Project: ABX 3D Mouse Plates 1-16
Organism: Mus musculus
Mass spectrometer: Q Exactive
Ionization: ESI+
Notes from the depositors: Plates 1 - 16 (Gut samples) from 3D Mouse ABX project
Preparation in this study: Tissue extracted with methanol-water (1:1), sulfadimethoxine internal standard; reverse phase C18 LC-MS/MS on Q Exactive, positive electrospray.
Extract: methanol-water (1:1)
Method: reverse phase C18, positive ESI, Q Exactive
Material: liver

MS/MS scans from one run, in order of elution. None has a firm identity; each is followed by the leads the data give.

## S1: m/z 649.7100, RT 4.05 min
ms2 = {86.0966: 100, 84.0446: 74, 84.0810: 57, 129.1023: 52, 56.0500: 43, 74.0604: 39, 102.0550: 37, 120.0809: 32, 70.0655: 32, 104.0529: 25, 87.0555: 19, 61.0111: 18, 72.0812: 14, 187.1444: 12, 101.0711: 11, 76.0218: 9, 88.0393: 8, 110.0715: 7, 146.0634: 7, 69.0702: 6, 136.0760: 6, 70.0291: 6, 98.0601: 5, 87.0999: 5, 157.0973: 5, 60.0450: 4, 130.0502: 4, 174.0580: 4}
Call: Fragments with one fitting formula: 136.0760 C8H10NO+, 129.1023 C6H13N2O+, 120.0809 C8H10N+, 110.0715 C5H8N3+, 102.0550 C4H8NO2+, 101.0711 C4H9N2O+, 98.0601 C5H8NO+, 88.0393 C3H6NO2+, 87.0555 C3H7N2O+, 86.0966 C5H12N+, 84.0810 C5H10N+, 84.0446 C4H6NO+, 74.0604 C3H8NO+, 72.0812 C4H10N+, 70.0655 C4H8N+, 70.0291 C3H4NO+, 69.0702 C5H9+, 56.0500 C3H6N+. Often a marker: 120.0809 (phenylalanine immonium), 86.0966 (leucine or isoleucine immonium), 84.0810 (lysine or pipecolate immonium); isomers are possible. No formula scored well. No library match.

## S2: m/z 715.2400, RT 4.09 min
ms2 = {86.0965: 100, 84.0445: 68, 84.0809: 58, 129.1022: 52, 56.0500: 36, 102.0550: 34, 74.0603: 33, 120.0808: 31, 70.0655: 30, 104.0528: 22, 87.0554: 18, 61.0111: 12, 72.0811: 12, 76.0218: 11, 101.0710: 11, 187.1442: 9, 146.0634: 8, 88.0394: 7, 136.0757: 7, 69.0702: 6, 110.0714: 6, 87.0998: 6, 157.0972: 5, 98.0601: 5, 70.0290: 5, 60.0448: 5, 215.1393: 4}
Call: Fragments with one fitting formula: 157.0972 C7H13N2O2+, 136.0757 C8H10NO+, 129.1022 C6H13N2O+, 120.0808 C8H10N+, 110.0714 C5H8N3+, 102.0550 C4H8NO2+, 101.0710 C4H9N2O+, 88.0394 C3H6NO2+, 87.0554 C3H7N2O+, 86.0965 C5H12N+, 84.0809 C5H10N+, 84.0445 C4H6NO+, 74.0603 C3H8NO+, 72.0811 C4H10N+, 70.0655 C4H8N+, 69.0702 C5H9+, 56.0500 C3H6N+. Often a marker: 120.0808 (phenylalanine immonium), 86.0965 (leucine or isoleucine immonium), 84.0809 (lysine or pipecolate immonium); isomers are possible. No formula scored well. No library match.

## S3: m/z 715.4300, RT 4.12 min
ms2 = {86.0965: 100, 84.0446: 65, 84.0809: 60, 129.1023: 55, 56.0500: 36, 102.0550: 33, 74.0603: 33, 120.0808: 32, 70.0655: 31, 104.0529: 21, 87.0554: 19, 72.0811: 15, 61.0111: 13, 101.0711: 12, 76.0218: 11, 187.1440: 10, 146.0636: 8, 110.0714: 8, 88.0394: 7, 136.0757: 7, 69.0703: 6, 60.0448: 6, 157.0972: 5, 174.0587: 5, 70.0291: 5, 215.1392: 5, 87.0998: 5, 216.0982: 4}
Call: Fragments with one fitting formula: 157.0972 C7H13N2O2+, 136.0757 C8H10NO+, 129.1023 C6H13N2O+, 120.0808 C8H10N+, 110.0714 C5H8N3+, 102.0550 C4H8NO2+, 101.0711 C4H9N2O+, 88.0394 C3H6NO2+, 87.0554 C3H7N2O+, 86.0965 C5H12N+, 84.0809 C5H10N+, 84.0446 C4H6NO+, 74.0603 C3H8NO+, 72.0811 C4H10N+, 70.0655 C4H8N+, 70.0291 C3H4NO+, 69.0703 C5H9+, 60.0448 C2H6NO+, 56.0500 C3H6N+. Often a marker: 120.0808 (phenylalanine immonium), 86.0965 (leucine or isoleucine immonium), 84.0809 (lysine or pipecolate immonium); isomers are possible. No formula scored well. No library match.
